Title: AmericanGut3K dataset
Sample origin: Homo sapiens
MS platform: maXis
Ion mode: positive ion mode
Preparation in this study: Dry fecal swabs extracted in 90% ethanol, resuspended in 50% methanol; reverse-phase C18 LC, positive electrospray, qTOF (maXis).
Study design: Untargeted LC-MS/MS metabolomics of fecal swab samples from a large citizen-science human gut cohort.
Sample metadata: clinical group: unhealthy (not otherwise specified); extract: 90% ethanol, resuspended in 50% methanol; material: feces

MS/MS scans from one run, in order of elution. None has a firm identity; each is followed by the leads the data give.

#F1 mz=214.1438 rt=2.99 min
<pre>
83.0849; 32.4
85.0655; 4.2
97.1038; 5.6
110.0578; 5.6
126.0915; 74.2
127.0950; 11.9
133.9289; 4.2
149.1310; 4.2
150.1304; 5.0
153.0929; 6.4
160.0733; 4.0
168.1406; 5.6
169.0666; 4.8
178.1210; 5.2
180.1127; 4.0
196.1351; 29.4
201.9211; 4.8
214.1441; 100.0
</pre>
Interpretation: Likely formula C11H19NO3 ([M+H]+, ion C11H20NO3+). A better scan would help confirm this.
Peak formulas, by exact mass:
83.0849 = C6H11+
85.0655 = C5H9O+
126.0915 = C7H12NO+ loss of C4H8O2
214.1441 = C11H20NO3+ (precursor)

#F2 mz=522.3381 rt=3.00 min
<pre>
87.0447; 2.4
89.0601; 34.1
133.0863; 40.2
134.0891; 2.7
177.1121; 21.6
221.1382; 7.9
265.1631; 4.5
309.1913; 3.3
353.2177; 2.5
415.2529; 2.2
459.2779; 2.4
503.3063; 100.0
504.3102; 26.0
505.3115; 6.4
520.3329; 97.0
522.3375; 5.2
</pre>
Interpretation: Fragments with one fitting formula: 89.0601 C4H9O2+.

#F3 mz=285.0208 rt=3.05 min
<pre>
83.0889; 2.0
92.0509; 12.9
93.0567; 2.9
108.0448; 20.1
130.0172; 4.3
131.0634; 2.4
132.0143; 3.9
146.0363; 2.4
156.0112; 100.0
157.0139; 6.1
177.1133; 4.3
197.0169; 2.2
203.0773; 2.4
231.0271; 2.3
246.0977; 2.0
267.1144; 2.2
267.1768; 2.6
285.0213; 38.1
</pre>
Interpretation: [M+H]+ of C10H9ClN4O2S; best candidate, uncertain: Sulfachloropyridazine, Nc1ccc(S(=O)(=O)Nc2ccc(Cl)nn2)cc1. A better scan would help confirm this.
Candidates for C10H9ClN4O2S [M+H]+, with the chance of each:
Sulfachloropyridazine, Nc1ccc(S(=O)(=O)Nc2ccc(Cl)nn2)cc1 (58%)
Sulfaclozine, Nc1ccc(S(=O)(=O)Nc2cncc(Cl)n2)cc1 (23%)
something else (19%)
Peak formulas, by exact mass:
108.0448 = C6H6NO+
130.0172 = C4H5ClN3+
156.0112 = C6H6NO2S+
285.0213 = C10H10ClN4O2S+ (precursor)

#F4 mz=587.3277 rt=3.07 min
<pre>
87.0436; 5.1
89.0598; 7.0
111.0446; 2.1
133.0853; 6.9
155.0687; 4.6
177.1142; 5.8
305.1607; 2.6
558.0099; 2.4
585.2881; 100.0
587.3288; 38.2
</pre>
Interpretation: Tentative composition C26H51O14+. A better scan would help confirm this. Much of the strong signal is not assigned to this ion.

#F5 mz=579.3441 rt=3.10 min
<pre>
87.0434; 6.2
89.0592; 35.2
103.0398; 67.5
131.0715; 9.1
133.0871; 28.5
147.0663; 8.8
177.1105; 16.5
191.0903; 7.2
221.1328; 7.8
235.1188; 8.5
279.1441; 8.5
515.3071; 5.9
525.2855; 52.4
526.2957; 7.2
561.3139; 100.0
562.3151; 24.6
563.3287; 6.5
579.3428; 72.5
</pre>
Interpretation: Fragments with one fitting formula: 103.0398 C4H7O3+, 89.0592 C4H9O2+.

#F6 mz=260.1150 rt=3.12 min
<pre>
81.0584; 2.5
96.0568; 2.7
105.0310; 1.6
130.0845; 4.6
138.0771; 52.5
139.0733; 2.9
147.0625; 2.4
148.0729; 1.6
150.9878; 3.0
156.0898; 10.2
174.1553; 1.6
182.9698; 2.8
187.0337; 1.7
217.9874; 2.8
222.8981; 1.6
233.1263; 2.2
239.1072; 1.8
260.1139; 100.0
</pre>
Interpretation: No confident match or formula.

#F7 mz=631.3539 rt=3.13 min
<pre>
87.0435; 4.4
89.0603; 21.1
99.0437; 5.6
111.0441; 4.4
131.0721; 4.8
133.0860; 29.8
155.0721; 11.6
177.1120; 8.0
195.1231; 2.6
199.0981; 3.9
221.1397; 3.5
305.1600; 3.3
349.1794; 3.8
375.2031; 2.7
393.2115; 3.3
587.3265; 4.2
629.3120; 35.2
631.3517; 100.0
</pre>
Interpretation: Likely formula C28H54O15 ([M+H]+, ion C28H55O15+).
Peak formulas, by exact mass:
87.0435 = C4H7O2+
89.0603 = C4H9O2+
99.0437 = C5H7O2+
111.0441 = C6H7O2+
195.1231 = C8H19O5+
221.1397 = C10H21O5+
305.1600 = C14H25O7+
393.2115 = C18H33O9+
587.3265 = C26H51O14+ loss of C2H4O
631.3517 = C28H55O15+ (precursor)

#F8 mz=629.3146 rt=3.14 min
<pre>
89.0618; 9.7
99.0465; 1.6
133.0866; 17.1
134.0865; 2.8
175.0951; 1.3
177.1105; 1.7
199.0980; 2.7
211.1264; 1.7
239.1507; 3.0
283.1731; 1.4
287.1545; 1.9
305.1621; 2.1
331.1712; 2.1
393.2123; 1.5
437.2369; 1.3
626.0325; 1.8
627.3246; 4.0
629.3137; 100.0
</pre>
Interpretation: Not annotated.

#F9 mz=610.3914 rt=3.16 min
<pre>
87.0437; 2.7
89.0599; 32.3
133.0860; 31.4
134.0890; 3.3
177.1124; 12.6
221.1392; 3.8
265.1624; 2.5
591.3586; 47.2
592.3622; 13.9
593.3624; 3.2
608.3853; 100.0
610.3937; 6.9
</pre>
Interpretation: Fragments with one fitting formula: 89.0599 C4H9O2+.

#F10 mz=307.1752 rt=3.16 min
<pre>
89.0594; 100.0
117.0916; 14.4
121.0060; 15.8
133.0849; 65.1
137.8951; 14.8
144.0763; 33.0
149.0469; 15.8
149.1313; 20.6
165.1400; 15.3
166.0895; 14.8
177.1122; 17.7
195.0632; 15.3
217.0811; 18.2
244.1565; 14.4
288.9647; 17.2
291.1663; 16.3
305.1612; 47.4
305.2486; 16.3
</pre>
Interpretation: Tentative composition C14H27O7+.

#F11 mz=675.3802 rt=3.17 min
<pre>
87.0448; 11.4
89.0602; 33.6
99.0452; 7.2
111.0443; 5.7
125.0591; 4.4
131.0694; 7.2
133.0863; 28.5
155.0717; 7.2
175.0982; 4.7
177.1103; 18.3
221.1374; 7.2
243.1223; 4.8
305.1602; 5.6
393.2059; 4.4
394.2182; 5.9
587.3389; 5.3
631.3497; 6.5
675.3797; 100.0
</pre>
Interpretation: Tentative composition C30H59O16+. A better scan would help confirm this.
Candidates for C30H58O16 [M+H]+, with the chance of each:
COCC(OC)C(OC)C(OC1OC(COC2OC(COC)C(OC)C(OC)C2OC)C(OC)C(OC)C1OC)C(COC)OC (10%)
COC(=O)CCOCCOCCOCCOCCOCCOCCOCCOCCOCCOCCOCCOCCC(=O)OC (8%)
COCC(OC)C(OC)C(OC)C(COC1OC(COC)C(OC)C(OC2OC(COC)C(OC)C(OC)C2OC)C1OC)OC (8%)
COCC(OC)C(OC)C(OC)C(COC1OC(COC2OC(COC)C(OC)C(OC)C2OC)C(OC)C(OC)C1OC)OC (7%)
COC(=O)CCOCCOCCOCCOCCOCCOCCOCCOCCOCCOCCOCCOCCOC(C)=O (6%)
something else (61%)
Peak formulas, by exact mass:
87.0448 = C4H7O2+
89.0602 = C4H9O2+
99.0452 = C5H7O2+
111.0443 = C6H7O2+
125.0591 = C7H9O2+
243.1223 = C12H19O5+
305.1602 = C14H25O7+
675.3797 = C30H59O16+ (precursor)

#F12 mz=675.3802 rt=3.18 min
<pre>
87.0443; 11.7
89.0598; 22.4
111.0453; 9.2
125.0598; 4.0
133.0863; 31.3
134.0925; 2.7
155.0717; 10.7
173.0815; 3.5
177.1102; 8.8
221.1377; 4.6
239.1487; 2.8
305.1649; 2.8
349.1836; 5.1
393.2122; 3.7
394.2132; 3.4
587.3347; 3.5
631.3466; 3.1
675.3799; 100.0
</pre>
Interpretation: Tentative composition C30H59O16+. A better scan would help confirm this.
Candidates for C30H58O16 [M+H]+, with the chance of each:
COCC(OC)C(OC)C(OC1OC(COC2OC(COC)C(OC)C(OC)C2OC)C(OC)C(OC)C1OC)C(COC)OC (10%)
COC(=O)CCOCCOCCOCCOCCOCCOCCOCCOCCOCCOCCOCCOCCC(=O)OC (8%)
COCC(OC)C(OC)C(OC)C(COC1OC(COC)C(OC)C(OC2OC(COC)C(OC)C(OC)C2OC)C1OC)OC (8%)
COCC(OC)C(OC)C(OC)C(COC1OC(COC2OC(COC)C(OC)C(OC)C2OC)C(OC)C(OC)C1OC)OC (7%)
COC(=O)CCOCCOCCOCCOCCOCCOCCOCCOCCOCCOCCOCCOCCOC(C)=O (6%)
something else (61%)
Peak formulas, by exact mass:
87.0443 = C4H7O2+
89.0598 = C4H9O2+
125.0598 = C7H9O2+
173.0815 = C8H13O4+
239.1487 = C10H23O6+
393.2122 = C18H33O9+

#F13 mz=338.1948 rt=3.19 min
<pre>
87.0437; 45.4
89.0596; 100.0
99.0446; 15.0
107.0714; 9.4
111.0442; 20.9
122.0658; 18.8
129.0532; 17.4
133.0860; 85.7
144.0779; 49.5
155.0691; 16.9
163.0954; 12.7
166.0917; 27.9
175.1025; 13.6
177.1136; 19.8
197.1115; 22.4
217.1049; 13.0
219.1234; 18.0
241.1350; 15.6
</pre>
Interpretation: Tentative composition C16H29NNaO5+. This ion alone may not settle the call.
Peak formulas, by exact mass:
87.0437 = C4H7O2+
89.0596 = C4H9O2+
99.0446 = C5H7O2+
107.0714 = C4H11O3+
111.0442 = C6H7O2+
129.0532 = C4H10NaO3+
144.0779 = C8H11NNa+
155.0691 = C6H12NaO3+
217.1049 = C8H18NaO5+
219.1234 = C10H19O5+

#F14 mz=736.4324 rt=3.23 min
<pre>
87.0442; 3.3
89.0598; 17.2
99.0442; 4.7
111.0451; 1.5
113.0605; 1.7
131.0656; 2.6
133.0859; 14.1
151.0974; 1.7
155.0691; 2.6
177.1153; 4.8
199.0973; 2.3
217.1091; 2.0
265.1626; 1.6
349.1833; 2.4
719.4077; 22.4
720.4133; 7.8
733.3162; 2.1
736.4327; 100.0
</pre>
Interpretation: Tentative composition C32H66NO17+.
Peak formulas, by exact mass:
87.0442 = C4H7O2+
89.0598 = C4H9O2+
99.0442 = C5H7O2+
111.0451 = C6H7O2+
113.0605 = C6H9O2+
151.0974 = C6H15O4+
199.0973 = C10H15O4+
349.1833 = C26H23N+•
719.4077 = C32H63O17+ loss of NH3
736.4327 = C32H66NO17+ (precursor)

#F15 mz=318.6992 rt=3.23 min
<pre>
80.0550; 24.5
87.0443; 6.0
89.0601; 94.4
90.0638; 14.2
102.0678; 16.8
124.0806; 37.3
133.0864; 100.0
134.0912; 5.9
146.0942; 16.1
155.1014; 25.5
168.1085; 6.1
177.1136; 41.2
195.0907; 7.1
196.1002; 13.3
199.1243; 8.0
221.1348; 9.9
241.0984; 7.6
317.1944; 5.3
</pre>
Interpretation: Fragments with one fitting formula: 89.0601 C4H9O2+, 87.0443 C4H7O2+.
